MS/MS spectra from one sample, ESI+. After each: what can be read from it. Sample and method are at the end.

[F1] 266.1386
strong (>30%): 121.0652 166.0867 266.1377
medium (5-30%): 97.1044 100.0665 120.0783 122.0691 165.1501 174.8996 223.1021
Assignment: Best ion formula, uncertain: C14H20NO4+. RT 35 s.
Annotated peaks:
  121.0652 = C8H9O+
  166.0867 = C9H12NO2+
  266.1377 = C14H20NO4+ (precursor)

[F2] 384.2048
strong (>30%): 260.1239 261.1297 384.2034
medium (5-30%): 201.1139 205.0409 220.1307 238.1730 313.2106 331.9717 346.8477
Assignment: No annotation. RT 178 s.

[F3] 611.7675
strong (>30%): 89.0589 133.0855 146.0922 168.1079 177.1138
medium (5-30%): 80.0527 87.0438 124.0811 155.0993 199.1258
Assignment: Fragments with one fitting formula: 89.0589 C4H9O2+, 87.0438 C4H7O2+. Commonly read as 89.0589 (polyethylene glycol unit), though other structures fit. RT 253 s.

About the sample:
Sample origin: Homo sapiens
Acquired on: impact
This injection: time: day 18; clinical group: healthy; material: feces; extract: ethanol-water (9:1); method: C18 reverse phase, ESI positive, Maxis Impact HD
Data set: Malawi Legume Study
Accession: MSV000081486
